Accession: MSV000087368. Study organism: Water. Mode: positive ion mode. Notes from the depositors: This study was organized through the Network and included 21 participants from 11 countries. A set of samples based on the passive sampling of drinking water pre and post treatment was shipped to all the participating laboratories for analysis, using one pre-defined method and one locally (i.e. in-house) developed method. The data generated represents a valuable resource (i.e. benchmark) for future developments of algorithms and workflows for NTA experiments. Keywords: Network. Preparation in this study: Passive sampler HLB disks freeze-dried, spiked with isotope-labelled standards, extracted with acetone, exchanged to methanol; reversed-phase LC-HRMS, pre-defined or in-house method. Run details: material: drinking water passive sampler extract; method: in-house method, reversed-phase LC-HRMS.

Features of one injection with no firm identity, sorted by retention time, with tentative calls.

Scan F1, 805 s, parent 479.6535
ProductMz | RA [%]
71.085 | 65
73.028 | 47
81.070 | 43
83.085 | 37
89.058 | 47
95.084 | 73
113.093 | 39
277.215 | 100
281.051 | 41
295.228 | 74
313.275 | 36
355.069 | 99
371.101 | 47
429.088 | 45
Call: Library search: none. No formula scored well. Small ions: 81.070 C6H9+, 73.028 C3H5O2+.

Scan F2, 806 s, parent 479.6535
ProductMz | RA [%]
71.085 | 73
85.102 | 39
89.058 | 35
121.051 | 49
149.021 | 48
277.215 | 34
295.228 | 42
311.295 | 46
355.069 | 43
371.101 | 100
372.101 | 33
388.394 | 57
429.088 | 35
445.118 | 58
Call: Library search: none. No formula scored well. Small ions: 121.051 C5H5N4+, 85.102 C6H13+.

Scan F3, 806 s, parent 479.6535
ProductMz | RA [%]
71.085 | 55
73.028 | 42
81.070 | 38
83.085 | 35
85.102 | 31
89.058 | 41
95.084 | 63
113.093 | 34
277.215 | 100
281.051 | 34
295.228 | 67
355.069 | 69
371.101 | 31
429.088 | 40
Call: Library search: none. No formula scored well. Small ions: 85.102 C6H13+, 81.070 C6H9+, 73.028 C3H5O2+.

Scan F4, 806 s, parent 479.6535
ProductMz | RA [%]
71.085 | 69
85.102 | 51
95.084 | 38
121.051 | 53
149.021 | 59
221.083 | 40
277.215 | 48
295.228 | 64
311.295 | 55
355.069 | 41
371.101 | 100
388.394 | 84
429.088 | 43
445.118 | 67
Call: Likely siloxane background ion. This scan alone may not settle the call. Confidence 0.90.

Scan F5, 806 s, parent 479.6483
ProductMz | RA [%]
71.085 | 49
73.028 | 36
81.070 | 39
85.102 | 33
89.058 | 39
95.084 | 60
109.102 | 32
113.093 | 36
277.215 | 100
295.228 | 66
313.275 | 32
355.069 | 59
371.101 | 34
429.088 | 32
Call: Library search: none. No formula scored well. Small ions: 85.102 C6H13+, 81.070 C6H9+, 73.028 C3H5O2+.

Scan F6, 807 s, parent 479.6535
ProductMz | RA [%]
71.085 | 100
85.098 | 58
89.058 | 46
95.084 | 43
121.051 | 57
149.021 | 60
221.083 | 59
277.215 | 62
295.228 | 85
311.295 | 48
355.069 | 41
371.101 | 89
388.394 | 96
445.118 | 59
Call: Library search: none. No formula scored well. Small ions: 121.051 C5H5N4+.

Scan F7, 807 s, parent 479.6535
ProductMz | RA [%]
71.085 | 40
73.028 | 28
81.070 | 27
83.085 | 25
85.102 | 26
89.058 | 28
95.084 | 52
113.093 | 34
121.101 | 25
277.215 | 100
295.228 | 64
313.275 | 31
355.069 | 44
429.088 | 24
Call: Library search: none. No formula scored well. Small ions: 121.101 C9H13+, 85.102 C6H13+, 81.070 C6H9+, 73.028 C3H5O2+.

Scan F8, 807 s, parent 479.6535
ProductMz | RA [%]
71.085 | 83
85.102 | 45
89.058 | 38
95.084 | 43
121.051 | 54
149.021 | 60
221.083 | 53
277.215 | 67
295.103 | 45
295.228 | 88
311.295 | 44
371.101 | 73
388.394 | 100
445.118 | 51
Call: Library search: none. No formula scored well. Small ions: 121.051 C5H5N4+, 85.102 C6H13+.

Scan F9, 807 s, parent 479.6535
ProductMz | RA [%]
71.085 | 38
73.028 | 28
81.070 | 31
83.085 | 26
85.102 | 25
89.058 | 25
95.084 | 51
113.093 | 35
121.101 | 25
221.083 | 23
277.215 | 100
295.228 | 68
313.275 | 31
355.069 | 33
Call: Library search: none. No formula scored well. Small ions: 121.101 C9H13+, 85.102 C6H13+, 81.070 C6H9+, 73.028 C3H5O2+.

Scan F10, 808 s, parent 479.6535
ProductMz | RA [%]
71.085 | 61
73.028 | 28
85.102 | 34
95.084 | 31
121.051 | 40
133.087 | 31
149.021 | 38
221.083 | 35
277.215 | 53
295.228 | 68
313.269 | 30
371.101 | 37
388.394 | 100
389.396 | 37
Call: Likely siloxane background ion. This scan alone may not settle the call. Confidence 0.89.

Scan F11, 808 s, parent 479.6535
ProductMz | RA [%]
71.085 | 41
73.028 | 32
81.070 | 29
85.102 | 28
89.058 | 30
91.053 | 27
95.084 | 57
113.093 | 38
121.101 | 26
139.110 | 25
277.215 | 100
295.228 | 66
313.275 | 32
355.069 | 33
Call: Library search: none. No formula scored well. Small ions: 121.101 C9H13+, 85.102 C6H13+, 81.070 C6H9+, 73.028 C3H5O2+.

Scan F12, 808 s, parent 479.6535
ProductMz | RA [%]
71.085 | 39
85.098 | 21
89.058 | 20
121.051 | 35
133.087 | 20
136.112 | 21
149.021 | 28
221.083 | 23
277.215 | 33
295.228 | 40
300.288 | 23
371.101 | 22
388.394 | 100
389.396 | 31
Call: Likely siloxane background ion. This scan alone may not settle the call. Confidence 0.89.

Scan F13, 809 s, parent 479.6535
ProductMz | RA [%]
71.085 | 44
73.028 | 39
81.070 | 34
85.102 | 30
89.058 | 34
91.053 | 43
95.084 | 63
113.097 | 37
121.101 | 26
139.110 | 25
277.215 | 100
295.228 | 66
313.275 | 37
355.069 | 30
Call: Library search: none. No formula scored well. Small ions: 121.101 C9H13+, 85.102 C6H13+, 81.070 C6H9+, 73.028 C3H5O2+.

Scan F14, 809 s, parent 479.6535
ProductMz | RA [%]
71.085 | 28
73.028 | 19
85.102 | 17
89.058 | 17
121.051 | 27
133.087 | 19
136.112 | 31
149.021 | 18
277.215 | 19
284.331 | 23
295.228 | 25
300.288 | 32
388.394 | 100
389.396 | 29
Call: Likely siloxane background ion. This scan alone may not settle the call. Confidence 0.91.

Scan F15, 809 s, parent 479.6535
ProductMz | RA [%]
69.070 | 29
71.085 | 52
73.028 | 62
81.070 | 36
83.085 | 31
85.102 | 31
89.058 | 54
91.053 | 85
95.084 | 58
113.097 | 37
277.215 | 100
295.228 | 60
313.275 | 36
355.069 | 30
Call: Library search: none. No formula scored well. Small ions: 85.102 C6H13+, 81.070 C6H9+, 73.028 C3H5O2+, 69.070 C5H9+.

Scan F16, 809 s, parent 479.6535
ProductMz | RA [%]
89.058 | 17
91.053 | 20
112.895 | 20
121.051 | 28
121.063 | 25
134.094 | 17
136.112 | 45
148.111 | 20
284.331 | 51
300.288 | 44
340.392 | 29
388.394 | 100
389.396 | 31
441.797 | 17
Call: Likely siloxane background ion. This scan alone may not settle the call. Confidence 0.90.

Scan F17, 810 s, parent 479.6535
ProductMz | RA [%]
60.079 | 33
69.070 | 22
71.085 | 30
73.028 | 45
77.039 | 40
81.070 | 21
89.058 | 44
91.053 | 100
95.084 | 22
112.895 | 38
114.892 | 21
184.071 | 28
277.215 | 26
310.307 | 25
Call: Likely siloxane background ion. This scan alone may not settle the call. Confidence 0.89.

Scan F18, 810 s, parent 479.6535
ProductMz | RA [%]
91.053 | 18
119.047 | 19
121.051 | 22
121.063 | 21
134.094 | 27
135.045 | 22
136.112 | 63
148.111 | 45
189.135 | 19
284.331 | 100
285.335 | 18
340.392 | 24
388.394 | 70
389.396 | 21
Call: Likely siloxane background ion. This scan alone may not settle the call. Confidence 0.90.

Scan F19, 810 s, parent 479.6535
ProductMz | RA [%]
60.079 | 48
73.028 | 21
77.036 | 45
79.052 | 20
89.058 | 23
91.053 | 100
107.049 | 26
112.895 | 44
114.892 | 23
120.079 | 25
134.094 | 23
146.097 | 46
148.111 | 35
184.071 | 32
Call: Likely siloxane background ion. This scan alone may not settle the call. Confidence 0.93.

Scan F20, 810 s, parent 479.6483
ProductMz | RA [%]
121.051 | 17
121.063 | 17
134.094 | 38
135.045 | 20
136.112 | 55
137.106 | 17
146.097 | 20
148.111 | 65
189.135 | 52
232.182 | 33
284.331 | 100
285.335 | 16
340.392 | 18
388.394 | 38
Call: Likely siloxane background ion. This scan alone may not settle the call. Confidence 0.88.

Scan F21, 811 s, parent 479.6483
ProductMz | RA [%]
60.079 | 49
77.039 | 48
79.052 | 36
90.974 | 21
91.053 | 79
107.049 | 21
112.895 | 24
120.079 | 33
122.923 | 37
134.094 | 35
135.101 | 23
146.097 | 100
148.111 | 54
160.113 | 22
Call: Likely siloxane background ion. This scan alone may not settle the call. Confidence 0.92.

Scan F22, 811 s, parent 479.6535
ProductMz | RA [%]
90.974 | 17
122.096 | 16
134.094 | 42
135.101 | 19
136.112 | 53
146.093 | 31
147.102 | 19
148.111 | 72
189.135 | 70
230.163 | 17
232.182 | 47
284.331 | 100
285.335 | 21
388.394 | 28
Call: Likely siloxane background ion. This scan alone may not settle the call. Confidence 0.90.

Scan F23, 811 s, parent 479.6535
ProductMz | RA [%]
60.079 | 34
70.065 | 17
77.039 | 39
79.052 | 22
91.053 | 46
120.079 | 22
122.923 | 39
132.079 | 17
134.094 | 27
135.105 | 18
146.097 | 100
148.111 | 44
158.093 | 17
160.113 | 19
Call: Likely siloxane background ion. This scan alone may not settle the call. Confidence 0.92.

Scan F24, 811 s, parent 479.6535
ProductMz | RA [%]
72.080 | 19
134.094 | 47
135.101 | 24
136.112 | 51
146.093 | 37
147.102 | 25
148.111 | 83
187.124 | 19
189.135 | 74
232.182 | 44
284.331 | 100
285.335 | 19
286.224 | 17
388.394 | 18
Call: Likely siloxane background ion. This scan alone may not settle the call. Confidence 0.90.

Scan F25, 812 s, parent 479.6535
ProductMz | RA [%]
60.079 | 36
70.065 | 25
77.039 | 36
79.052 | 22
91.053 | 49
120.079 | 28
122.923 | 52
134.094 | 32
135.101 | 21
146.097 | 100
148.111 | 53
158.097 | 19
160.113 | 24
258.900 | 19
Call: Likely siloxane background ion. This scan alone may not settle the call. Confidence 0.90.

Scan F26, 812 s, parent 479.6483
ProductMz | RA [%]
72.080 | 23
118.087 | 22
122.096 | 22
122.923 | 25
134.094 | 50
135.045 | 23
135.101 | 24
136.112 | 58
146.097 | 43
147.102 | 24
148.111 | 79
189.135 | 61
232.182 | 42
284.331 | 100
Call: Likely siloxane background ion. This scan alone may not settle the call. Confidence 0.92.

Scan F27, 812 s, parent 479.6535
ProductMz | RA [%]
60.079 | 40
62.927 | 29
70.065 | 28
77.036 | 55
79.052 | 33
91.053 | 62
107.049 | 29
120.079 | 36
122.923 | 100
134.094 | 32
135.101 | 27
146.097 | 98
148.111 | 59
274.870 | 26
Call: Likely siloxane background ion. This scan alone may not settle the call. Confidence 0.89.

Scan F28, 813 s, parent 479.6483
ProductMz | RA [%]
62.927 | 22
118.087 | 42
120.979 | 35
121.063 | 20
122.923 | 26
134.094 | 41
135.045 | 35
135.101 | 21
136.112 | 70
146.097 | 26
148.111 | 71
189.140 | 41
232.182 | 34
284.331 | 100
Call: Likely siloxane background ion. This scan alone may not settle the call. Confidence 0.89.

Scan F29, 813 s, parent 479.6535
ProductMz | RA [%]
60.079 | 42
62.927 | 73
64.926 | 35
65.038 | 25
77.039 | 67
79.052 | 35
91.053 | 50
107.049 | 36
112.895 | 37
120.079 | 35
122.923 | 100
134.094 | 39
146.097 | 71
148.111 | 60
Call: Likely siloxane background ion. This scan alone may not settle the call. Confidence 0.89.
